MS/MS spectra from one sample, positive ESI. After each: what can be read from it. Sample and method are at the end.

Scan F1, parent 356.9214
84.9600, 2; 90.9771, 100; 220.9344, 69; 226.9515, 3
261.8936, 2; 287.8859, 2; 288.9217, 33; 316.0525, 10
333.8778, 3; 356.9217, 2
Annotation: Likely inorganic or metal-containing ion. RT = 0.6 min

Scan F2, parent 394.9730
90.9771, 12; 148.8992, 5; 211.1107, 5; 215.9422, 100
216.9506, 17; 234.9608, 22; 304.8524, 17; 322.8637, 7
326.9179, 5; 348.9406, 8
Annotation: Likely inorganic or metal-containing ion. RT = 0.6 min

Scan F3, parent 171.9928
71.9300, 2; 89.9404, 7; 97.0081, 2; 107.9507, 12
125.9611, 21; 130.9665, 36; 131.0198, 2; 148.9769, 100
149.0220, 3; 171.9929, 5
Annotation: Likely inorganic or metal-containing ion. RT = 0.6 min

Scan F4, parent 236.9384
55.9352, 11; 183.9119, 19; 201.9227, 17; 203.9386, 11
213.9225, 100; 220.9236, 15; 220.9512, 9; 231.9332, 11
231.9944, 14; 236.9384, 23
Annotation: Likely inorganic or metal-containing ion. RT = 0.2 min

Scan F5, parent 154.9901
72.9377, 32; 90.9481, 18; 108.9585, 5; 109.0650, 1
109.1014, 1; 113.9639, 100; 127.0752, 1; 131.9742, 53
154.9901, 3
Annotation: Likely inorganic or metal-containing ion. RT = 0.1 min

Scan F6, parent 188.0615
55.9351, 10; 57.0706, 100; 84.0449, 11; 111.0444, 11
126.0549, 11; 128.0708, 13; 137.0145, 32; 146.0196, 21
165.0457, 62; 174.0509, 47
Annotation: Small ions: 128.0708 C6H10NO2+, 126.0549 C6H8NO2+, 111.0444 C6H7O2+. No formula scored well. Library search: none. RT = 0.3 min

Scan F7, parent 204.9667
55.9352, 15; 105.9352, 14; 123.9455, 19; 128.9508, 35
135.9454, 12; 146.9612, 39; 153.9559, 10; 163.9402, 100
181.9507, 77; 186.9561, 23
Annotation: Likely inorganic or metal-containing ion. RT = 0.3 min

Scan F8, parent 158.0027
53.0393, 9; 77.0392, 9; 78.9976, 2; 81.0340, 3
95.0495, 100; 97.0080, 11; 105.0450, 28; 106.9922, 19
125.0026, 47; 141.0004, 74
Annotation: Small ions: 77.0392 C6H5+. No formula scored well. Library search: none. RT = 0.1 min

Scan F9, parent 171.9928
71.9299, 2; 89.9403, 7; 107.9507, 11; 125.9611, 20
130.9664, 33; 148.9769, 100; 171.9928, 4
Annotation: Likely inorganic or metal-containing ion. RT = 0.3 min

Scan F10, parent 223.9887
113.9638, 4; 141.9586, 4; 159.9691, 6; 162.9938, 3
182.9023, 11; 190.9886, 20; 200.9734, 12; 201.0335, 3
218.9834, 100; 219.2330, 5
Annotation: Likely inorganic or metal-containing ion. RT = 0.6 min

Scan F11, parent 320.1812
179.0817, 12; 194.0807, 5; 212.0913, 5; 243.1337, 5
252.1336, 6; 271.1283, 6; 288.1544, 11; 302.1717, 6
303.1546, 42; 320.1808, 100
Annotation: Ion formula probably C13H26N3O6+. RT = 0.6 min

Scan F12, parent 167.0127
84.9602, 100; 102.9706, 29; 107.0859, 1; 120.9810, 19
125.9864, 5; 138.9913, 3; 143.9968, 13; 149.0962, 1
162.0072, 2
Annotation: Likely inorganic or metal-containing ion. RT = 0.2 min

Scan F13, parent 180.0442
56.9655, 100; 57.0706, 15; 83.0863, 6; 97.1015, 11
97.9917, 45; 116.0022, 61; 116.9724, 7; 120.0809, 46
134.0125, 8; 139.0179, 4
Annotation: Probably not a sample metabolite as such: calcium adduct ion, CaC6H10N3O+. RT = 0.5 min

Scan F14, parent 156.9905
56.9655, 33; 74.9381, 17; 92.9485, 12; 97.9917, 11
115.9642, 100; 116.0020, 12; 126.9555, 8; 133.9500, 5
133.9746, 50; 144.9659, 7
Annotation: Likely inorganic or metal-containing ion. RT = 0.3 min

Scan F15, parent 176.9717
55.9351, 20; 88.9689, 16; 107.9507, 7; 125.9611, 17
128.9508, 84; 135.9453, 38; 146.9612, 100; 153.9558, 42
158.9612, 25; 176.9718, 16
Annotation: Likely inorganic or metal-containing ion. RT = 0.2 min

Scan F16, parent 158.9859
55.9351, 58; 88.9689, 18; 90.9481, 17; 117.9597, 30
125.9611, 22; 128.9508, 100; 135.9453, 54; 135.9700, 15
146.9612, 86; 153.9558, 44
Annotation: Likely inorganic or metal-containing ion. RT = 0.5 min

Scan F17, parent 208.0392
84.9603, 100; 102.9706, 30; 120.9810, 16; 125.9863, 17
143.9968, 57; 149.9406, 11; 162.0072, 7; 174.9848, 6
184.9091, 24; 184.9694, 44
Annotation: Probably not a sample metabolite as such: calcium adduct ion, CaC7H10N3O2+. RT = 0.1 min

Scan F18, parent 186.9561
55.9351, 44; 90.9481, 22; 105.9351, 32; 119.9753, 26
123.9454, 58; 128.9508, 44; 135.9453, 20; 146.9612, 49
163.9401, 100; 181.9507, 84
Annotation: Likely inorganic or metal-containing ion. RT = 0.3 min

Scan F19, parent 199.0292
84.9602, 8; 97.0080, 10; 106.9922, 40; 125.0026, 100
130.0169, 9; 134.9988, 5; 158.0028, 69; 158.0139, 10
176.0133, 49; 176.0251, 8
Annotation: Probably not a sample metabolite as such: calcium adduct ion, CaC8H7N4+. This scan alone may not settle the call. RT = 0.6 min

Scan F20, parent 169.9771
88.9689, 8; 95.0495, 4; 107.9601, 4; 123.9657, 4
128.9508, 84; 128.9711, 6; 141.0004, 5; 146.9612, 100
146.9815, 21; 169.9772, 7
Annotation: Likely inorganic or metal-containing ion. RT = 0.3 min

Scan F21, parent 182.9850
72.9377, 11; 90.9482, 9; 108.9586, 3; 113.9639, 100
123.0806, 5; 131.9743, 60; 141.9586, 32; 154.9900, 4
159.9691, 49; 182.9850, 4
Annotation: Likely inorganic or metal-containing ion. RT = 0.1 min

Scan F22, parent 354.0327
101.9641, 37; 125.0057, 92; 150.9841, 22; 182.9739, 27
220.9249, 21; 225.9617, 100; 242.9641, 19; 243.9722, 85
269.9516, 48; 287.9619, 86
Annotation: Likely inorganic or metal-containing ion. RT = 0.1 min

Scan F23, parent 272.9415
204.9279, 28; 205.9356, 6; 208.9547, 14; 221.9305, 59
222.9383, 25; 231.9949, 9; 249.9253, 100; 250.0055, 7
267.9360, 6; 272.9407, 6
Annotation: Likely inorganic or metal-containing ion. RT = 0.6 min

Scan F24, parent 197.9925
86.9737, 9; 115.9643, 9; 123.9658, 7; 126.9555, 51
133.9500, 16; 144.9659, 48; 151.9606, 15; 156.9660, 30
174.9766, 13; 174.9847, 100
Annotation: Likely inorganic or metal-containing ion. RT = 0.5 min

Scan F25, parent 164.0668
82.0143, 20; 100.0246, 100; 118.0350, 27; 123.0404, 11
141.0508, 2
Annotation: Probably not a sample metabolite as such: magnesium adduct ion, MgC6H10N3O+. RT = 0.6 min

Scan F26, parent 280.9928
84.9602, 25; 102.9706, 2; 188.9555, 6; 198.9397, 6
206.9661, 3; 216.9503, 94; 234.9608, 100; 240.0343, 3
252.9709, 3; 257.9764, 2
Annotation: Likely inorganic or metal-containing ion. RT = 0.6 min

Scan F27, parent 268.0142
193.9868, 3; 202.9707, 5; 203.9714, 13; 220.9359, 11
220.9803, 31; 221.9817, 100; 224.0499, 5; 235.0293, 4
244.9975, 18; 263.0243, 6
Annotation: Likely inorganic or metal-containing ion. RT = 0.6 min

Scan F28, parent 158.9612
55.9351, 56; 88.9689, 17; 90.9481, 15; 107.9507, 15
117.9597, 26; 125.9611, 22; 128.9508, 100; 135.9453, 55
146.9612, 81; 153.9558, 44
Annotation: Likely inorganic or metal-containing ion. RT = 0.0 min

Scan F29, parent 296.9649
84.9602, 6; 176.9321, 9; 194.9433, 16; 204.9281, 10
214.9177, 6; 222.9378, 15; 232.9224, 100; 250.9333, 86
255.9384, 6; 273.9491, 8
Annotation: Likely inorganic or metal-containing ion. RT = 0.6 min

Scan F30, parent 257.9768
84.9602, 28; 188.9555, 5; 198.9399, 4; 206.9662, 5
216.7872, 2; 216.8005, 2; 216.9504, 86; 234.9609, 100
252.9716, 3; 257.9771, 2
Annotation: Likely inorganic or metal-containing ion. RT = 0.6 min

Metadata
Source given for the study: environmental samples
Method: laboratory 8
Extract: PPL solid-phase extraction
Material: algae extract 5% in marine DOM
Study: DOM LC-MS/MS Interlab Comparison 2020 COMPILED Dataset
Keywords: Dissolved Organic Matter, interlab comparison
